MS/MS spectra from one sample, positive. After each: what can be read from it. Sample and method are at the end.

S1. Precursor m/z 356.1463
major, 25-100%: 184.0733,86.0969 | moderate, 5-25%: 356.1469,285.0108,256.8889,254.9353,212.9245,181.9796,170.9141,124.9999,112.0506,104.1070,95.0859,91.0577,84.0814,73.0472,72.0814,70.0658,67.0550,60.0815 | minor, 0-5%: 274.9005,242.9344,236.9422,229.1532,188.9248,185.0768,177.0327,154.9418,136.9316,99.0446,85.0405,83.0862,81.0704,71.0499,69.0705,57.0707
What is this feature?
By mass alone: 112.0506 C4H6N3O+, 104.1070 C5H14NO+, 95.0859 C7H11+, 86.0969 C5H12N+, 84.0814 C5H10N+, 72.0814 C4H10N+, 70.0658 C4H8N+, 67.0550 C5H7+, 60.0815 C3H10N+. Possible markers: 104.1070 (choline). Eluted at 0.3 min.

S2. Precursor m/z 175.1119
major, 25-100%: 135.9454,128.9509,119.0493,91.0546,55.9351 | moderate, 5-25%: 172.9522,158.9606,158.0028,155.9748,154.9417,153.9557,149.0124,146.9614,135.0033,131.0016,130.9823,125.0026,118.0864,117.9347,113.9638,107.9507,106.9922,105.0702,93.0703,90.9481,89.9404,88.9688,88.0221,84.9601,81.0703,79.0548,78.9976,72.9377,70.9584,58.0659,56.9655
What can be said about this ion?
Neutral losses: C4H8 to 119.0493. By mass alone: 105.0702 C8H9+, 93.0703 C7H9+, 91.0546 C7H7+, 81.0703 C6H9+, 79.0548 C6H7+. Possible markers: 91.0546 (benzyl or tropylium). Eluted at 1.3 min.

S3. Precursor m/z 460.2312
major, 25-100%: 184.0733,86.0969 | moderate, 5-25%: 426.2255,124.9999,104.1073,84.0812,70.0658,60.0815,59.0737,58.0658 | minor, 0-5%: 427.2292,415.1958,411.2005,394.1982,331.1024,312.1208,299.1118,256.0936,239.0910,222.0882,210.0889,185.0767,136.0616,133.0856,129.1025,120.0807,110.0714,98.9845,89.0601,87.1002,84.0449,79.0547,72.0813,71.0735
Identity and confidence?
By mass alone: 104.1073 C5H14NO+, 86.0969 C5H12N+, 84.0812 C5H10N+, 70.0658 C4H8N+, 60.0815 C3H10N+, 58.0658 C3H8N+. Possible markers: 104.1073 (choline). Eluted at 2.2 min.

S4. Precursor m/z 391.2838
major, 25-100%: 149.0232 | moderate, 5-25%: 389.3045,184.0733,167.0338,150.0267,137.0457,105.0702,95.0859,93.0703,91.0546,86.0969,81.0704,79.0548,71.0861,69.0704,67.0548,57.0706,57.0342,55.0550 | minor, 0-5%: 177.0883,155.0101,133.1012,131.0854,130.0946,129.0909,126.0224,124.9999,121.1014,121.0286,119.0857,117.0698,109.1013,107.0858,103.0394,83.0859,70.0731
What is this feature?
C24H39O4+; most likely C24H38O4 as [M+H]+. No structure assigned. Estimated probability 0.86. Eluted at 2.9 min.
Ranked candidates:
- Dioctyl Phthalate, CCCCCCCCOC(=O)c1ccccc1C(=O)OCCCCCCCC as [M+H]+: 0.10
- bis(ethylhexyl)phthalate, CCCCCC(CC)OC(=O)c1ccccc1C(=O)OC(CC)CCCCC as [M+H]+: 0.04
- Butaprost, CCCC1(C(O)CC=CC2C(O)CC(=O)C2CCCCCCC(=O)OC)CCC1 as [M+H-H2O]+: 0.04
- not listed: 0.82
Peak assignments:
- 55.0550: C4H7+
- 57.0342: C3H5O+
- 57.0706: C4H9+
- 67.0548: C5H7+
- 69.0704: C5H9+
- 71.0861: C5H11+
- 79.0548: C6H7+
- 81.0704: C6H9+
- 91.0546: C7H7+
- 93.0703: C7H9+
- 95.0859: C7H11+
- 105.0702: C8H9+
- 107.0858: C8H11+
- 109.1013: C8H13+
- 119.0857: C9H11+
- 149.0232: C8H5O3+
- 167.0338: C8H7O4+
- 184.0733: C9H12O4+•

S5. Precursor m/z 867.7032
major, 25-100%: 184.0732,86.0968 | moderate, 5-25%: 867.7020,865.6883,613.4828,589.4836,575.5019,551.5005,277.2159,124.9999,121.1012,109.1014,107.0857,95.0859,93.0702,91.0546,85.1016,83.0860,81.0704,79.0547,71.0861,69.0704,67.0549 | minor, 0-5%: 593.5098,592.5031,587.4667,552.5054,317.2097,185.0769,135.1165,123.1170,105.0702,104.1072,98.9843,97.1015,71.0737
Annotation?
By mass alone: 121.1012 C9H13+, 109.1014 C8H13+, 107.0857 C8H11+, 95.0859 C7H11+, 93.0702 C7H9+, 91.0546 C7H7+, 86.0968 C5H12N+, 85.1016 C6H13+, 83.0860 C6H11+, 81.0704 C6H9+, 79.0547 C6H7+, 71.0861 C5H11+, 69.0704 C5H9+, 67.0549 C5H7+. Eluted at 4.3 min.

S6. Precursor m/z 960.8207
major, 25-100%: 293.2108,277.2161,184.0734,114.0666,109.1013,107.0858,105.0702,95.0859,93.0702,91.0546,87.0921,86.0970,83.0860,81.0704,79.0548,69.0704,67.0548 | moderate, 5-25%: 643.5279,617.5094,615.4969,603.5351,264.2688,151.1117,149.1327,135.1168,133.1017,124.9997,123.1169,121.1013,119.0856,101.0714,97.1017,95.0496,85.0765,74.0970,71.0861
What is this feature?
By mass alone: 149.1327 C11H17+, 135.1168 C10H15+, 133.1017 C10H13+, 123.1169 C9H15+, 121.1013 C9H13+, 119.0856 C9H11+, 114.0666 C4H8N3O+, 109.1013 C8H13+, 107.0858 C8H11+, 105.0702 C8H9+, 101.0714 C4H9N2O+, 97.1017 C7H13+, 95.0859 C7H11+, 95.0496 C6H7O+, 93.0702 C7H9+, 91.0546 C7H7+, 87.0921 C4H11N2+, 86.0970 C5H12N+, 85.0765 C4H9N2+, 83.0860 C6H11+, 81.0704 C6H9+, 79.0548 C6H7+, 74.0970 C4H12N+, 71.0861 C5H11+, 69.0704 C5H9+, 67.0548 C5H7+. Possible markers: 91.0546 (benzyl or tropylium). Eluted at 4.3 min.

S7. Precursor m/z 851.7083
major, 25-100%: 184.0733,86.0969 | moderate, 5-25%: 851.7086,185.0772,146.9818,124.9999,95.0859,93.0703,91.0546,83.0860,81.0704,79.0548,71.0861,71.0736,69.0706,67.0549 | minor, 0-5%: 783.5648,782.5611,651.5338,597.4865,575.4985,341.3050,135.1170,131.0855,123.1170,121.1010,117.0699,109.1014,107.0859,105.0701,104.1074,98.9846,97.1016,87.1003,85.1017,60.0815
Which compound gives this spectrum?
By mass alone: 95.0859 C7H11+, 93.0703 C7H9+, 91.0546 C7H7+, 86.0969 C5H12N+, 83.0860 C6H11+, 81.0704 C6H9+, 79.0548 C6H7+, 71.0861 C5H11+, 69.0706 C5H9+, 67.0549 C5H7+. Eluted at 5.6 min.

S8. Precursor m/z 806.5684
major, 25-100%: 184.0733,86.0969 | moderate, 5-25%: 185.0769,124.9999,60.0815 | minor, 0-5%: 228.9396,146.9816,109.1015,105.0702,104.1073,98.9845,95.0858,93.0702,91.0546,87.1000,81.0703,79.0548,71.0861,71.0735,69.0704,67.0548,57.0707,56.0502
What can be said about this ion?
Likely the lipid PC 38:6 (C46H80NO8P, [M+H]+). Estimated probability 0.81. Eluted at 5.7 min.
Peak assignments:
- 60.0815: C3H10N+
- 86.0969: C5H12N+
- 124.9999: C2H6O4P+
- 184.0733: C5H15NO4P+

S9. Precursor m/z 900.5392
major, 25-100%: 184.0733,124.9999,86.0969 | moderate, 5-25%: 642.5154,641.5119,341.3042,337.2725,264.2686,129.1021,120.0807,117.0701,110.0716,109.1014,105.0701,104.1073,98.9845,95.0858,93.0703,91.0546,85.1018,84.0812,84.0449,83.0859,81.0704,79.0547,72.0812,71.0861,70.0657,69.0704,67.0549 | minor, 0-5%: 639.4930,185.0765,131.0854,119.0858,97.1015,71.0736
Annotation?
By mass alone: 120.0807 C8H10N+, 117.0701 C9H9+, 110.0716 C5H8N3+, 109.1014 C8H13+, 105.0701 C8H9+, 104.1073 C5H14NO+, 95.0858 C7H11+, 93.0703 C7H9+, 91.0546 C7H7+, 86.0969 C5H12N+, 85.1018 C6H13+, 84.0812 C5H10N+, 84.0449 C4H6NO+, 83.0859 C6H11+, 81.0704 C6H9+, 79.0547 C6H7+, 72.0812 C4H10N+, 71.0861 C5H11+, 70.0657 C4H8N+, 69.0704 C5H9+, 67.0549 C5H7+. Possible markers: 70.0657 (proline immonium). Eluted at 5.8 min.

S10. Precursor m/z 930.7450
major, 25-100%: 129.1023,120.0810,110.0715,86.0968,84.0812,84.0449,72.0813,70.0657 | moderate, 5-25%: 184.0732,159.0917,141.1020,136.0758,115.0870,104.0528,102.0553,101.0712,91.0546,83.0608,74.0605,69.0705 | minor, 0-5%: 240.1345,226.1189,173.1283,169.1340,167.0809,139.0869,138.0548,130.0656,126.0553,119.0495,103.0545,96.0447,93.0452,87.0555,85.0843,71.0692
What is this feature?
By mass alone: 159.0917 C10H11N2+, 120.0810 C8H10N+, 115.0870 C5H11N2O+, 110.0715 C5H8N3+, 102.0553 C4H8NO2+, 101.0712 C4H9N2O+, 91.0546 C7H7+, 86.0968 C5H12N+, 84.0812 C5H10N+, 84.0449 C4H6NO+, 83.0608 C4H7N2+, 74.0605 C3H8NO+, 72.0813 C4H10N+, 70.0657 C4H8N+, 69.0705 C5H9+. Possible markers: 120.0810 (phenylalanine immonium), 110.0715 (histidine immonium), 84.0812 (lysine or pipecolate immonium). Eluted at 6.0 min.

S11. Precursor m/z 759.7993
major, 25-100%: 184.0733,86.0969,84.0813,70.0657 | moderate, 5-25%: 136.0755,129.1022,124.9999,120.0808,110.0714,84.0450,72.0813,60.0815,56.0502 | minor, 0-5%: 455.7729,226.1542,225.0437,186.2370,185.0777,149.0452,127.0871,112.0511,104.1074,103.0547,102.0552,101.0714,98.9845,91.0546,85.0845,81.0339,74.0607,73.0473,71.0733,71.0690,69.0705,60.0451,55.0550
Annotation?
By mass alone: 120.0808 C8H10N+, 110.0714 C5H8N3+, 86.0969 C5H12N+, 84.0813 C5H10N+, 84.0450 C4H6NO+, 72.0813 C4H10N+, 70.0657 C4H8N+, 60.0815 C3H10N+, 56.0502 C3H6N+. Possible markers: 84.0813 (lysine or pipecolate immonium), 70.0657 (proline immonium). Eluted at 6.1 min.

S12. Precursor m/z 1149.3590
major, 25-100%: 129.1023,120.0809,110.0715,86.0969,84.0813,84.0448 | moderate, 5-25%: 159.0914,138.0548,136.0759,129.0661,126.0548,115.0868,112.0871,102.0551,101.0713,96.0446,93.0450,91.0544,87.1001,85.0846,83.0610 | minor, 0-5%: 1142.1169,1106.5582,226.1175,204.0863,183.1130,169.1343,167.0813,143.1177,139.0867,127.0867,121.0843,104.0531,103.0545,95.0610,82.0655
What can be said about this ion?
By mass alone: 159.0914 C10H11N2+, 129.0661 C5H9N2O2+, 120.0809 C8H10N+, 115.0868 C5H11N2O+, 112.0871 C5H10N3+, 110.0715 C5H8N3+, 102.0551 C4H8NO2+, 101.0713 C4H9N2O+, 96.0446 C5H6NO+, 93.0450 C5H5N2+, 91.0544 C7H7+, 86.0969 C5H12N+, 84.0813 C5H10N+, 84.0448 C4H6NO+, 83.0610 C4H7N2+. Possible markers: 120.0809 (phenylalanine immonium), 110.0715 (histidine immonium), 86.0969 (leucine or isoleucine immonium). Eluted at 6.1 min.

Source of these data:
Source: Mus musculus
Mass spectrometer: Q Exactive
Sample: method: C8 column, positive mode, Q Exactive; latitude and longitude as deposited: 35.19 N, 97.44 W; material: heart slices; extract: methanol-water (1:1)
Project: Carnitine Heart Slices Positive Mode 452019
